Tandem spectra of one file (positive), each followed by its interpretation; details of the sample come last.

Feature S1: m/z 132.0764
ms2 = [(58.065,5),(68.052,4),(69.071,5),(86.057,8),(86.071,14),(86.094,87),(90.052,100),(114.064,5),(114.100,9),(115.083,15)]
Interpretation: Mass differences fit CH2O2 to 86.071. Small ions: 86.071 C3H8N3+. tR 21 s.

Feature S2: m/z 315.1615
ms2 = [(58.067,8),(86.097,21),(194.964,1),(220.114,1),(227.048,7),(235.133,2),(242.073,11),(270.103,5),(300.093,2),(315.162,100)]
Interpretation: [M+H]+ of C19H23ClN2, probably Clomipramine, CN(C)CCCN1c2ccccc2CCc2ccc(Cl)cc21. tR 6 s.
Ranked candidates for C19H23ClN2 [M+H]+: 0.74 Clomipramine, CN(C)CCCN1c2ccccc2CCc2ccc(Cl)cc21; 0.26 something else
Annotated peaks: 86.097 C5H12N+ (piece *CCCN(C)C); 242.073 C15H13ClN+ (piece *CN1c2ccccc2CCc2ccc(Cl)cc21); 270.103 C17H17ClN+ loss of C2H7N; 315.162 C19H24ClN2+ precursor

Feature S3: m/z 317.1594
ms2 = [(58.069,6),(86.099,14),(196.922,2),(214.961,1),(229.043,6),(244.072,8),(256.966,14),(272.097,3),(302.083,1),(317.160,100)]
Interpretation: Ion formula probably C19H24ClN2+. What was isolated is the M+2 isotope of that ion. tR 11 s.

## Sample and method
Run type: pooled QC
Method: positive mode
Title: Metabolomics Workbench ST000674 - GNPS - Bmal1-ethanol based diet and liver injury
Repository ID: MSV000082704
